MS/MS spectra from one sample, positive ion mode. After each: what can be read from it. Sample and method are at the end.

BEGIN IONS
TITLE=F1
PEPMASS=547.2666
283.2613 96
461.1933 97
461.2322 52
473.1945 122 C27H30NaO6+ (loss of C4H10O)
475.2094 77
476.2178 185
478.2448 51
487.2410 57 C29H36NaO5+ (loss of C2H4O2)
488.2242 77
488.2564 99
489.2310 85
491.2405 49
504.2465 141
505.2490 53
515.2327 56
517.2579 60 C30H38NaO6+ (loss of CH2O)
518.2553 64
519.2755 98 C30H40NaO6+ (loss of CO)
533.2570 48 C30H38NaO7+ (loss of CH2)
545.4277 49
545.5244 48
547.2704 999 C31H40NaO7+ (precursor)
END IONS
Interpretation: Tentative composition C31H40NaO7+. Estimated probability 0.57. Retention time: 11.3 min.

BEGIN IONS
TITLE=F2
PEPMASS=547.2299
177.0869 48 C9H14NaO2+
275.2024 57 C18H27O2+
432.2324 90
447.2503 57
460.2285 72
473.2450 48
475.2512 126
476.2261 57
476.2482 80
486.1991 52
487.2127 391
488.2128 186
489.2167 52
491.2397 87
501.2293 491 C29H34NaO6+ (loss of CH2O2)
502.2333 142
503.2338 91
519.2386 69 C29H36NaO7+ (loss of CO)
520.2427 113
545.3853 72
545.4587 52
547.2319 999 C30H36NaO8+ (precursor)
END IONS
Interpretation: Tentative composition C30H36NaO8+. Estimated probability 0.63. Retention time: 10.5 min.

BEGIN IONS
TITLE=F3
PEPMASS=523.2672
161.0569 18
207.0653 31 C12H7N4+
225.0757 58 C12H9N4O+
243.0874 32 C12H11N4O2+
264.1249 21
407.2193 25
408.2165 19
421.2008 53 C27H25N4O+
421.2319 36 C29H29N2O+
422.2024 20
422.2419 31
435.2163 286 C28H27N4O+ (loss of C4H8O2)
436.2206 36
450.2374 123
451.2422 61
477.2589 51
478.2637 33
479.2442 20 C30H31N4O2+ (loss of C2H4O)
480.2461 21
495.2721 99 C31H35N4O2+ (loss of CO)
496.2740 30
523.2696 999 C32H35N4O3+ (precursor)
END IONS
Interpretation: Likely formula C32H34N4O3 ([M+H]+, ion C32H35N4O3+). Estimated probability 0.85. Retention time: 10.2 min.

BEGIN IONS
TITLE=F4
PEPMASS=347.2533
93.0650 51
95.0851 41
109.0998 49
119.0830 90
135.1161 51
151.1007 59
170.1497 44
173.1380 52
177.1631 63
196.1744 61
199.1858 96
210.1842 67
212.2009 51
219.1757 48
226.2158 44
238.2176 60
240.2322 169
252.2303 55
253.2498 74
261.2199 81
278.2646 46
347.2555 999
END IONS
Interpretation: Tentative composition C20H36NaO3+. This ion alone may not settle the call. Retention time: 9.9 min.

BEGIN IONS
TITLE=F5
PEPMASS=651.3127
486.2156 64 C32H28N3O2+
487.2186 83
500.2156 79 C29H30N3O5+
515.2440 101
521.2559 63
531.2404 300 C33H31N4O3+
532.2449 79
533.2513 64 C33H33N4O3+
541.2265 89
549.2461 255 C33H33N4O4+
550.2453 242 C37H32N3O2+
551.2567 60 C34H35N2O5+
559.2333 140
560.2400 86 C36H34NO5+ (loss of C2H9N3O)
590.3969 79
591.3998 125
605.2748 266 C36H37N4O5+ (loss of C2H6O)
606.2611 84 C36H36N3O6+ (loss of C2H7N)
606.2996 91 C37H40N3O5+ (loss of CH3NO)
648.4313 66
649.4525 109
651.3166 999 C38H43N4O6+ (precursor)
END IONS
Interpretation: Likely formula C38H42N4O6 ([M+H]+, ion C38H43N4O6+). A better scan would help confirm this. Estimated probability 0.77. Retention time: 10.7 min.

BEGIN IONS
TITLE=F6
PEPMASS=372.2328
131.0832 72
133.1030 62
149.0359 76
152.0524 227 C8H10NS+
163.0475 78
164.0528 55 C9H10NS+
178.0669 114
179.0706 56
180.0797 55 C13H10N+
190.0680 61 C11H12NS+
192.0844 81 C11H14NS+
204.0827 76
218.0978 313 C13H16NS+
219.0988 86
230.1037 76
232.1132 76 C14H18NS+
258.1310 60 C16H20NS+
288.1800 131 C18H26NS+ (loss of C5H8O)
340.2095 463 C22H30NS+ (loss of CH4O)
341.2133 147
370.2923 70
372.2349 999 C23H34NOS+ (precursor)
END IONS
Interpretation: Tentative composition C23H34NOS+. Estimated probability 0.58. Retention time: 10.3 min.
Chance of each structure for C23H33NOS [M+H]+: C=CCC(CCC(C)=CC=CCCC=Cc1csc(C2CC2C)n1)OC: 38% | C=CCC(CCC(C)=CC=CCCC=Cc1nc(C2CC2C)cs1)OC: 5% | none of these: 57%

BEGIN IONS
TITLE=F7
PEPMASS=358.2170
145.0961 80
150.0350 74
152.0526 293 C8H10NS+
153.0603 114
164.0519 78 C9H10NS+
165.0553 69
173.1339 72
178.0676 156 C10H12NS+
178.2082 55
179.0770 102
192.0829 54
199.1704 59
206.1047 69
216.0835 75 C13H14NS+
218.0967 55
232.1082 69
256.1137 74 C16H18NS+
258.1315 105 C16H20NS+
326.1909 399 C21H28NS+ (loss of CH4O)
327.1965 261
356.2942 64
358.2190 999 C22H32NOS+ (precursor)
END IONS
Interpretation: Likely formula C22H31NOS ([M+H]+, ion C22H32NOS+). A better scan would help confirm this. Estimated probability 0.70. Retention time: 10.0 min.
Chance of each structure for C22H31NOS [M+H]+: C=CCC(CCC=CC=CCCC=Cc1csc(C2CC2C)n1)OC (in silico): 7% | C=CCC(O)CCC(C)=CC=CCCC=Cc1csc(C2CC2C)n1: 6% | none of these: 87%

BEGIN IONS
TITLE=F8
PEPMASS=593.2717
216.1380 28
262.1498 29
447.2144 46 C26H32NaO5+
459.2184 29
460.2268 42
461.2333 61
462.2382 26
487.2479 43
492.2487 27
505.2243 43
506.2306 49
507.2310 28 C28H36NaO7+ (loss of C4H6O2)
531.2377 30
532.2490 40
533.2543 276
534.2595 113
535.2613 28
590.2402 25
590.3656 143
591.2615 161
591.3704 91
593.2773 999 C32H42NaO9+ (precursor)
END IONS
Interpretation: Tentative composition C32H42NaO9+. Estimated probability 0.57. Retention time: 10.0 min.

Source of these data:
Organism or sample type: Cyanobacteria
MS platform: maXis
Study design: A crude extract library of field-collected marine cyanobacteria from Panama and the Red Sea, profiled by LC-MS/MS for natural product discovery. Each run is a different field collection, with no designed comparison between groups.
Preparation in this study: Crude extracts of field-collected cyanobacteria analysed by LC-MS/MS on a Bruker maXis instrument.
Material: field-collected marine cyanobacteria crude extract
Method: maXis LC-MS/MS
Dataset: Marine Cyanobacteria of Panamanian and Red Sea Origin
Keywords: cyanobacteria
